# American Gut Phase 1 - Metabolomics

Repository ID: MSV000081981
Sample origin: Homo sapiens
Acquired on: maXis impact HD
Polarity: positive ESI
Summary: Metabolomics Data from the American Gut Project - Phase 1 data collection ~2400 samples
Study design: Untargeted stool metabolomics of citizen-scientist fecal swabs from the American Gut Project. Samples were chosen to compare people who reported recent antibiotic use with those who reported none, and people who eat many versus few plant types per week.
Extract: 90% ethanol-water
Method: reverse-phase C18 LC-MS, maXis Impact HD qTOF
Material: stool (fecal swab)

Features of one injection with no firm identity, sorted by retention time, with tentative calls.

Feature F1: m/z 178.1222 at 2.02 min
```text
178.121	100 "precursor"
119.049	32 "C8H7O+ (C3H9N lost)"
167.021	4
140.043	2
121.099	2
153.955	2
150.054	2
156.966	2
```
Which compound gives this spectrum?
Best ion formula, uncertain: C11H16NO+. Confidence 0.88.

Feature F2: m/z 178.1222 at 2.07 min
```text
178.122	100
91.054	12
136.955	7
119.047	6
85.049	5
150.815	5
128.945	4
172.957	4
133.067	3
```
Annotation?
The ion is C11H16NO+.

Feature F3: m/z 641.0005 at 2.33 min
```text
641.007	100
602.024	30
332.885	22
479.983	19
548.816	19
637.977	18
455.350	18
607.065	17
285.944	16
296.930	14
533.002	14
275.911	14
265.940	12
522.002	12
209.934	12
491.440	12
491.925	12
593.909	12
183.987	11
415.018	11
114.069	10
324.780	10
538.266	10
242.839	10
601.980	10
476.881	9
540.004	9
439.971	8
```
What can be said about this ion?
Reads as inorganic or metal-containing ion. Confidence 0.65.

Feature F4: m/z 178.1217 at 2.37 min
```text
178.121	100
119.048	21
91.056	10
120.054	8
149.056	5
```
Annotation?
Best ion formula, uncertain: C11H16NO+.

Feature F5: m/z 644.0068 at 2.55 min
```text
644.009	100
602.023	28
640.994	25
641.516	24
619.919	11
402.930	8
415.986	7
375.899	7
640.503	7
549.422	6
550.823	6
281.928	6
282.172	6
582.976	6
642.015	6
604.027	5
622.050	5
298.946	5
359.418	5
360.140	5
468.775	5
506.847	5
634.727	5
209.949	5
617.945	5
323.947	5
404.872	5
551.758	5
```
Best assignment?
Reads as inorganic or metal-containing ion. Confidence 0.65.

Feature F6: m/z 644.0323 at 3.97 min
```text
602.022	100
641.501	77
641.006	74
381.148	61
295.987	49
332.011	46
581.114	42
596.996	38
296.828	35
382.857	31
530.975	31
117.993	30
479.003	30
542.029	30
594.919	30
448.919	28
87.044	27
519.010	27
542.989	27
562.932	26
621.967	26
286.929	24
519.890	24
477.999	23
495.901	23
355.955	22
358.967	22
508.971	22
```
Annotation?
Losses from the precursor: C2H2O to 602.022. Fragments with one fitting formula: 87.044 C4H7O2+.

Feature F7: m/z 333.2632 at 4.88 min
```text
279.230	100 "C18H31O2+ (3 H2O lost)"
297.242	34 "C18H33O3+ (2 H2O lost)"
127.112	24 "C8H15O+"
81.070	21 "C6H9+"
95.084	20 "C7H11+"
280.236	16
187.132	15 "C10H19O3+"
153.125	12
145.121	11
108.086	11
149.131	11
181.120	10
135.113	9
151.108	9
261.211	9
85.031	8
165.136	8
167.097	8
217.147	8
315.213	8
315.264	7
123.118	7
121.065	7 "C8H9O+"
149.094	7
97.099	7
204.130	7
127.074	7
252.235	7
```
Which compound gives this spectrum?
Likely formula C18H36O5 ([M+H]+, ion C18H37O5+). Confidence 0.84.

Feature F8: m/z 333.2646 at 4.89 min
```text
279.230	100 "C18H31O2+ (3 H2O lost)"
297.242	39 "C18H33O3+ (2 H2O lost)"
280.230	19
187.134	17
331.208	15
113.101	14
151.147	13
133.104	12
202.148	12
195.139	11
297.280	10
81.074	9
123.076	9
145.123	8 "C8H17O2+"
230.842	8
153.125	7
169.122	7 "C10H17O2+"
217.145	7
98.066	7
210.035	7
83.086	7 "C6H11+"
184.140	7
154.126	6
181.120	6
201.150	6
251.233	6
147.120	6
150.098	6
```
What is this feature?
The ion is C18H37O5+. A better scan would help confirm this. Confidence 0.95.
Possible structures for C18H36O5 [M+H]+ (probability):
Isophloionolic acid, O=C(O)CCCCCCCC(O)C(O)CCCCCCCCO: 6%
9,10,13-trihydroxystearic acid, CCCCCC(O)CCC(O)C(O)CCCCCCCC(=O)O: 5%
9,10,12-trihydroxyoctadecanoic acid, CCCCCCC(O)CC(O)C(O)CCCCCCCC(=O)O: 3%
not listed: 86%

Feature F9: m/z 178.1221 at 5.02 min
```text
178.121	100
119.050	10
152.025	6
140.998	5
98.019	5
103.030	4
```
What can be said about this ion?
The ion is C11H16NO+. A better scan would help confirm this.

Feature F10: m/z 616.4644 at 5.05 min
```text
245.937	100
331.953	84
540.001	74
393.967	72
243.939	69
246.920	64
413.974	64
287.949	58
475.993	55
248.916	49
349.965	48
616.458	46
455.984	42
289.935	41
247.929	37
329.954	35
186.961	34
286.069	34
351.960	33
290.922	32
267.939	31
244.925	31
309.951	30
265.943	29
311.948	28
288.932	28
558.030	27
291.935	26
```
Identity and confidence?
Best ion formula, uncertain: C30H66NO11+. A better scan would help confirm this. Much of the strong signal is not assigned to this ion.

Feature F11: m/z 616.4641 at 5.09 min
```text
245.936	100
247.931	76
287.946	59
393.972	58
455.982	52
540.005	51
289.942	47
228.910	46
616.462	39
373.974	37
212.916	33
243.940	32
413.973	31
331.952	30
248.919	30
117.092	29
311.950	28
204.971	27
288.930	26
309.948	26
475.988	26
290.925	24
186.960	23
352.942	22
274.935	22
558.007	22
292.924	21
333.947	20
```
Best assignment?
Best ion formula, uncertain: C30H66NO11+. A better scan would help confirm this. Much of the strong signal is not assigned to this ion.

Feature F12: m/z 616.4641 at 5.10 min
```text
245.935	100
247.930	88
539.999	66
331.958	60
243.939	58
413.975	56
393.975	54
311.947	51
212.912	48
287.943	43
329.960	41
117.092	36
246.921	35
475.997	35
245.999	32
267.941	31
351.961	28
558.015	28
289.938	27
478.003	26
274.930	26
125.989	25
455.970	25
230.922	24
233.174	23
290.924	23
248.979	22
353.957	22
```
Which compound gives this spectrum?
Best ion formula, uncertain: C30H66NO11+. A better scan would help confirm this. Much of the strong signal is not assigned to this ion.

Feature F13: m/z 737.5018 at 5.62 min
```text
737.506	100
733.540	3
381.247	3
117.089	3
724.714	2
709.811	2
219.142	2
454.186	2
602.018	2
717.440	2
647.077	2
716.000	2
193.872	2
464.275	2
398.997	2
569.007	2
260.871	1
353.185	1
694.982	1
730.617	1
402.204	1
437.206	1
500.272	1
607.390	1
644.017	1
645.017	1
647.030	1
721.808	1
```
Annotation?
The ion is C36H74NaO13+. Another ion of the same compound would help confirm this.

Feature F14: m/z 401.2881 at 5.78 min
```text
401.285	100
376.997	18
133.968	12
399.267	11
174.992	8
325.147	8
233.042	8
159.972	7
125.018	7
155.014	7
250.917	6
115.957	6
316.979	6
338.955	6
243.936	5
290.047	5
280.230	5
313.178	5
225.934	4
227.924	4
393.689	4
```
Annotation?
The ion is C20H42NaO6+. Another ion of the same compound would help confirm this.

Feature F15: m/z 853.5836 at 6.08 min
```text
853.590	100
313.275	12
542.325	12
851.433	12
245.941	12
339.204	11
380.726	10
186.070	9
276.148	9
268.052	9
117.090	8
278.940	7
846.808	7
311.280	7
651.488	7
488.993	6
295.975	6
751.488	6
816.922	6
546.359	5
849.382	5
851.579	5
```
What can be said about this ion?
Best ion formula, uncertain: C42H86NaO15+. Another ion of the same compound would help confirm this.

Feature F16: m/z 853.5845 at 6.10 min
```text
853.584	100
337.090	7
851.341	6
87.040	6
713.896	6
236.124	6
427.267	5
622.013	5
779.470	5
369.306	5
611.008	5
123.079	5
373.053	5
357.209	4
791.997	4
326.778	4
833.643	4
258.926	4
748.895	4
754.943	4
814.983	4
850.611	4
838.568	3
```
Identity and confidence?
Best ion formula, uncertain: C42H86NaO15+. Another ion of the same compound would help confirm this.

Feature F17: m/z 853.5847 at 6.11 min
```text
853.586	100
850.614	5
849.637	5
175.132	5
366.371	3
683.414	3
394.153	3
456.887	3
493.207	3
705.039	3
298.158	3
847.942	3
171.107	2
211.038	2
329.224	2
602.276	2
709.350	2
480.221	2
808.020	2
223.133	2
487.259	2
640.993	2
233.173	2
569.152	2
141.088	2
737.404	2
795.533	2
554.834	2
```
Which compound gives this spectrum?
Best ion formula, uncertain: C42H86NaO15+. Another ion of the same compound would help confirm this.

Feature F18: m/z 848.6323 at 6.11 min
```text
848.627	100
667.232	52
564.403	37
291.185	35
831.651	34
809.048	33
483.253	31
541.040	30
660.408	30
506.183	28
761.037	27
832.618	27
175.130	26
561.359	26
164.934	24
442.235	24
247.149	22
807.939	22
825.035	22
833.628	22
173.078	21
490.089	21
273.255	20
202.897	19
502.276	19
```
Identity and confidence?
Best ion formula, uncertain: C42H90NO15+. Another ion of the same compound would help confirm this. Much of the strong signal is not assigned to this ion.

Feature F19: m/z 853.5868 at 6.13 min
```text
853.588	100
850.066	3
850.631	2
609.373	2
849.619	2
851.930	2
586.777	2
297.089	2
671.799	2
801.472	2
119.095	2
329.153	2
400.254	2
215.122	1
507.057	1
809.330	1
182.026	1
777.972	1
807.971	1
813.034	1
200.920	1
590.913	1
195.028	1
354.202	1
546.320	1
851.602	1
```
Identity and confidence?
Best ion formula, uncertain: C42H86NaO15+. Another ion of the same compound would help confirm this.
